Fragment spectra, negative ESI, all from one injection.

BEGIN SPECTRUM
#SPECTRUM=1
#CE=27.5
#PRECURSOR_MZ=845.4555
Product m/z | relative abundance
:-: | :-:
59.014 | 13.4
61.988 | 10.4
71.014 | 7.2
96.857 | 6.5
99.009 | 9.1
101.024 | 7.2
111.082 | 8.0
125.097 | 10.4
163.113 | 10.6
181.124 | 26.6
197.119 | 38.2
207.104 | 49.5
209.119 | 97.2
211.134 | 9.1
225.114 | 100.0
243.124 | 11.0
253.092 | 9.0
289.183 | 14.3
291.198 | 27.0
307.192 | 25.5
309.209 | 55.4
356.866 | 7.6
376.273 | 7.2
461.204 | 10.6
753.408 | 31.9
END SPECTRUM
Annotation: Fragments with one fitting formula: 163.113 C11H15O-, 125.097 C8H13O-, 111.082 C7H11O-, 101.024 C4H5O3-, 99.009 C4H3O3-, 71.014 C3H3O2-, 59.014 C2H3O2-. Formula: undetermined. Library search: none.

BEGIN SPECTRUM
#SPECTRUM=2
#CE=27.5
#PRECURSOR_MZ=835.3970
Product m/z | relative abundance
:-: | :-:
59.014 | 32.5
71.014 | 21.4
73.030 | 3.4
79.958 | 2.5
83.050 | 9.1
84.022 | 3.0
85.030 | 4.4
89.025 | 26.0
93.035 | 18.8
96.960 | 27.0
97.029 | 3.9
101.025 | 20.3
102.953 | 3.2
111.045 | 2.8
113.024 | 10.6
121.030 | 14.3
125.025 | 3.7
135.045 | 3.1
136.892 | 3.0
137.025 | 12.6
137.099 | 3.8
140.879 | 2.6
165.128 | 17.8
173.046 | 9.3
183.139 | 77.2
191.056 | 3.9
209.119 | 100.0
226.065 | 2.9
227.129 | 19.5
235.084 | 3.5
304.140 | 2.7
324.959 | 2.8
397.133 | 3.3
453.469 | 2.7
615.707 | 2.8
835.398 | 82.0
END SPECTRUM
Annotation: Fragments with one fitting formula: 113.024 C5H5O3-, 101.025 C4H5O3-, 93.035 C6H5O-, 89.025 C3H5O3-, 83.050 C5H7O-, 71.014 C3H3O2-, 59.014 C2H3O2-. Commonly read as 93.035 (phenolate), 89.025 (lactate), though other structures fit. Formula: undetermined. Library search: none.

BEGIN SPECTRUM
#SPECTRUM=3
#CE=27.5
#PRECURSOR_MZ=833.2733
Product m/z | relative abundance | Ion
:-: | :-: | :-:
59.014 | 11.9 | C2H3O2-
71.014 | 11.7 | C3H3O2-
73.029 | 3.1 | 
85.030 | 2.3 | 
89.024 | 12.5 | C3H5O3-
93.034 | 2.5 | 
101.024 | 6.5 | C4H5O3-
113.024 | 2.8 | 
121.030 | 100.0 | C7H5O2-
125.025 | 2.1 | 
131.035 | 2.0 | 
135.045 | 27.8 | C8H7O2-
149.046 | 4.7 | C5H9O5-
151.061 | 11.8 | C5H11O5-
163.040 | 4.2 | C9H7O3-
173.046 | 5.3 | C7H9O5-
191.056 | 2.4 | 
293.089 | 2.8 | 
295.106 | 4.9 | 
417.141 | 23.0 | C18H25O11-
END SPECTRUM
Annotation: C36H49O22-; most likely C34H46O20 as [M+CH3COO]-. No structure assigned. Confidence 0.75.

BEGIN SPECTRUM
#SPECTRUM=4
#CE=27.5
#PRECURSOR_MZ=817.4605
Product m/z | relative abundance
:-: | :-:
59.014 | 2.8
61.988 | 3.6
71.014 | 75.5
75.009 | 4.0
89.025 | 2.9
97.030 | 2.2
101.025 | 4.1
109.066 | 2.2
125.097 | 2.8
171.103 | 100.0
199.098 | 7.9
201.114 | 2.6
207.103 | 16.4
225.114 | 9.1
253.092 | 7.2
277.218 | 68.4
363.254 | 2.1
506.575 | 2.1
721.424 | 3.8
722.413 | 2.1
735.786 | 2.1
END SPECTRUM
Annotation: Fragments with one fitting formula: 171.103 C9H15O3-, 71.014 C3H3O2-. Formula: undetermined. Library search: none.

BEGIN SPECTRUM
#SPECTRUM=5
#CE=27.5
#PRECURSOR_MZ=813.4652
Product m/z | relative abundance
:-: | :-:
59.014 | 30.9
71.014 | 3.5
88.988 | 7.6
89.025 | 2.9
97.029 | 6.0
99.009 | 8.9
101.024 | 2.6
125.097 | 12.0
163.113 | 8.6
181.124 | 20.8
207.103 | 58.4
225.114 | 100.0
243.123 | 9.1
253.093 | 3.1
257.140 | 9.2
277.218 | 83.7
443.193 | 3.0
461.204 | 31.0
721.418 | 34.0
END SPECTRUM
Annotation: Fragments with one fitting formula: 163.113 C11H15O-, 125.097 C8H13O-, 99.009 C4H3O3-, 97.029 C5H5O2-, 59.014 C2H3O2-. Formula: undetermined. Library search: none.

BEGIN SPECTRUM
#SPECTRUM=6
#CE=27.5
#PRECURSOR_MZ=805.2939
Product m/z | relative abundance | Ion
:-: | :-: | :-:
109.030 | 2.8 | 
121.030 | 2.7 | 
137.025 | 17.1 | C7H5O3-
151.004 | 5.8 | 
165.019 | 100.0 | C8H5O4-
166.027 | 18.8 | C8H6O4-•
179.035 | 14.4 | C9H7O4-
180.043 | 60.5 | C9H8O4-•
181.051 | 21.8 | C9H9O4-
191.056 | 6.7 | C7H11O6-
194.059 | 3.5 | 
195.031 | 2.6 | 
195.066 | 75.0 | C10H11O4-
210.054 | 15.0 | C10H10O5-•
225.077 | 58.3 | C11H13O5-
387.102 | 3.3 | 
387.153 | 4.0 | 
417.156 | 17.4 | C22H25O8-
595.220 | 3.5 | 
643.242 | 15.6 | C33H39O13-
END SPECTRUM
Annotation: Tentatively COc1cc(C(O)C(CO)Oc2c(OC)cc(C3OCC4C(c5cc(OC)c(OC6OC(CO)C(O)C(O)C6O)c(OC)c5)OCC34)cc2OC)cc(OC)c1O or a related isomer (C39H50O18, [M-H]-). Confidence 0.52.

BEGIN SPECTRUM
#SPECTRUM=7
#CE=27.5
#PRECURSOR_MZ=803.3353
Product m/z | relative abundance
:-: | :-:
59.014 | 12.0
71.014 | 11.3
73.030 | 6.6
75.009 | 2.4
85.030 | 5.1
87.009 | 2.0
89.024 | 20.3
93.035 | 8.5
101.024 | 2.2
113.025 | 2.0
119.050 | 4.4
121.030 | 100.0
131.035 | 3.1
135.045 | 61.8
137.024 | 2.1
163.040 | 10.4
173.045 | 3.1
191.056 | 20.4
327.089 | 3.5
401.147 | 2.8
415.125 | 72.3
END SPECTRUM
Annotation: Fragments with one fitting formula: 93.035 C6H5O-, 89.024 C3H5O3-, 85.030 C4H5O2-, 73.030 C3H5O2-, 71.014 C3H3O2-, 59.014 C2H3O2-. Commonly read as 89.024 (lactate), though other structures fit. Formula: undetermined. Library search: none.

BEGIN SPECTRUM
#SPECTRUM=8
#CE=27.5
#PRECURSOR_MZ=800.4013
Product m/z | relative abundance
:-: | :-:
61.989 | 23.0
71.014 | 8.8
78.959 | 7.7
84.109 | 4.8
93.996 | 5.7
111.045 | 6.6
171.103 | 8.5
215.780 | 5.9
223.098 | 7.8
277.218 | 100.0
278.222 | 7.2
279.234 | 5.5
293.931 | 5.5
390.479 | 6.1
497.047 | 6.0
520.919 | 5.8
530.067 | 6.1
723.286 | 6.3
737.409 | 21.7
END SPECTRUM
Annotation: Fragments with one fitting formula: 171.103 C9H15O3-, 111.045 C6H7O2-, 71.014 C3H3O2-. Formula: undetermined. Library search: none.

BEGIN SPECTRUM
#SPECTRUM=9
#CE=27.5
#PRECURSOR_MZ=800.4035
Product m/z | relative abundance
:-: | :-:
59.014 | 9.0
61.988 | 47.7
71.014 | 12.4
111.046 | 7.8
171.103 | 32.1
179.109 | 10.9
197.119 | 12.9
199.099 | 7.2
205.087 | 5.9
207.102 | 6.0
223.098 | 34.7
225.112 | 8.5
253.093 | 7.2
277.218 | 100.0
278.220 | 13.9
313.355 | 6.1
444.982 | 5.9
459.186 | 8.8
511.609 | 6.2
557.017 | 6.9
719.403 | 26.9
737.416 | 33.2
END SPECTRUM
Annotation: Fragments with one fitting formula: 171.103 C9H15O3-, 111.046 C6H7O2-, 71.014 C3H3O2-, 59.014 C2H3O2-. Formula: undetermined. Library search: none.

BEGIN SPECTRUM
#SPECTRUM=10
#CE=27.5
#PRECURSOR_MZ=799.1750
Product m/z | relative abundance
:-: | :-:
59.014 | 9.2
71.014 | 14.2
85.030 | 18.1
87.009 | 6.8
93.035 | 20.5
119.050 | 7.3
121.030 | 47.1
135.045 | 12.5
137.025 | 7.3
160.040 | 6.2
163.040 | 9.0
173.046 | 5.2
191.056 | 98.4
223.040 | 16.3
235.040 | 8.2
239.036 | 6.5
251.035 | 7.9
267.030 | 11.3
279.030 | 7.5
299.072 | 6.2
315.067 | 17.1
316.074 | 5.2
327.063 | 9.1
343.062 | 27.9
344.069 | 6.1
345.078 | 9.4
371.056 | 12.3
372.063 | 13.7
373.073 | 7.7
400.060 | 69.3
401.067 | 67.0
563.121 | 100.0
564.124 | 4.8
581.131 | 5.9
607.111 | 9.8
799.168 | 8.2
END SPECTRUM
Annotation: Fragments with one fitting formula: 93.035 C6H5O-, 87.009 C3H3O3-, 85.030 C4H5O2-, 71.014 C3H3O2-, 59.014 C2H3O2-. Commonly read as 93.035 (phenolate), though other structures fit. Formula: undetermined. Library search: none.

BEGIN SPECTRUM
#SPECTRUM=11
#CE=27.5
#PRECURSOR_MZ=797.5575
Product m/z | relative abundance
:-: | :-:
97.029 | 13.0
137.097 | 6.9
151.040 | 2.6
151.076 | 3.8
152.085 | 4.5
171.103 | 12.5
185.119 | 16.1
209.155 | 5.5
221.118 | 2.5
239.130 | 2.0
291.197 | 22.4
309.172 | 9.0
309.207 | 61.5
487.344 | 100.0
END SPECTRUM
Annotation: Fragments with one fitting formula: 171.103 C9H15O3-, 137.097 C9H13O-, 97.029 C5H5O2-. Formula: undetermined. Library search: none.

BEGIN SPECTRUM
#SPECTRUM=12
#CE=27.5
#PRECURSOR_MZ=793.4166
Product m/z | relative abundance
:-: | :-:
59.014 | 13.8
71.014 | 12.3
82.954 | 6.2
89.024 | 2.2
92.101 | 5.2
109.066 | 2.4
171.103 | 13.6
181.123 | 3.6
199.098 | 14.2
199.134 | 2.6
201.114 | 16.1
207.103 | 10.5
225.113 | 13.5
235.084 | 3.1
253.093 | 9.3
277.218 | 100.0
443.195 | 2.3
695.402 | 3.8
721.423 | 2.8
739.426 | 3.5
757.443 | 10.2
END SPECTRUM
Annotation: Neutral losses: HCl to 757.443. Fragments with one fitting formula: 171.103 C9H15O3-, 71.014 C3H3O2-, 59.014 C2H3O2-. Formula: undetermined. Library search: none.

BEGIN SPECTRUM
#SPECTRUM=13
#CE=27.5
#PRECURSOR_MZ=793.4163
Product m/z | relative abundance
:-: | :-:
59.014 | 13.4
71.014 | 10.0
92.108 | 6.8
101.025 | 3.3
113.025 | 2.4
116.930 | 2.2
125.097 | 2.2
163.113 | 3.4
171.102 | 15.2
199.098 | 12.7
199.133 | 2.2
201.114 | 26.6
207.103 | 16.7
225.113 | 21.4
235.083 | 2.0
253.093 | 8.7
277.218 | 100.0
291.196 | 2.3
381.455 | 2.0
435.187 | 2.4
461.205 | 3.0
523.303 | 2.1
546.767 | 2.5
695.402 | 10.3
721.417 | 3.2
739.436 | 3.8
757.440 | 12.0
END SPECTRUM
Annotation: Neutral losses: HCl to 757.440. Fragments with one fitting formula: 71.014 C3H3O2-, 59.014 C2H3O2-. Formula: undetermined. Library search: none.

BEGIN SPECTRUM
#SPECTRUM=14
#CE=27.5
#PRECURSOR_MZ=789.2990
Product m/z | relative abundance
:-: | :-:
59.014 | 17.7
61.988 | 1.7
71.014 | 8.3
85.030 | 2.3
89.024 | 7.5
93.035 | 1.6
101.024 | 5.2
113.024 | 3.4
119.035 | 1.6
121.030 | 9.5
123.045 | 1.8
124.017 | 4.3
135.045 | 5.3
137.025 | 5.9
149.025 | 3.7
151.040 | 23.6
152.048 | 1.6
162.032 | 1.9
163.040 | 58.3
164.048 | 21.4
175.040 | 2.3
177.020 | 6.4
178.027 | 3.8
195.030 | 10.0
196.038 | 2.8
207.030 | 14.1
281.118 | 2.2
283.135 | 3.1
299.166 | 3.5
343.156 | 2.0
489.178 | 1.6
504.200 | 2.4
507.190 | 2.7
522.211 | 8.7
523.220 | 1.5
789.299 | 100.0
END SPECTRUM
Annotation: Fragments with one fitting formula: 113.024 C5H5O3-, 101.024 C4H5O3-, 89.024 C3H5O3-, 71.014 C3H3O2-, 59.014 C2H3O2-. Formula: undetermined. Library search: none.

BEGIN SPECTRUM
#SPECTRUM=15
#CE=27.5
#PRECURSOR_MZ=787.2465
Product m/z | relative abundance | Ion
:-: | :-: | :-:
108.022 | 100.0 | C6H4O2-•
109.030 | 15.6 | C6H5O2-
121.030 | 5.1 | C7H5O2-
135.045 | 2.9 | 
152.012 | 58.4 | C7H4O4-•
153.020 | 15.5 | C7H5O4-
163.040 | 2.1 | 
191.057 | 12.0 | C7H11O6-
419.099 | 70.1 | C20H19O10-
787.250 | 2.4 | precursor
END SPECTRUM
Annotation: Tentative composition C38H43O18-. Confidence 0.70.

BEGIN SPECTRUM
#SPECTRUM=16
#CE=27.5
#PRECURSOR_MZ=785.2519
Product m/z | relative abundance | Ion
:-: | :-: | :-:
67.019 | 4.2 | C4H3O-
71.014 | 2.1 | 
85.030 | 5.1 | C4H5O2-
87.009 | 6.6 | C3H3O3-
93.035 | 28.9 | C6H5O-
111.045 | 4.6 | C6H7O2-
119.050 | 9.9 | C8H7O-
163.040 | 10.7 | C9H7O3-
173.046 | 22.9 | C7H9O5-
191.056 | 100.0 | C7H11O6-
337.094 | 31.7 | C16H17O8-
END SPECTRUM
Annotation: Tentative composition C35H45O20-. Confidence 0.51.

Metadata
Species named by the depositors: Prunus persica
Mass spectrometer: Q Exactive
Project: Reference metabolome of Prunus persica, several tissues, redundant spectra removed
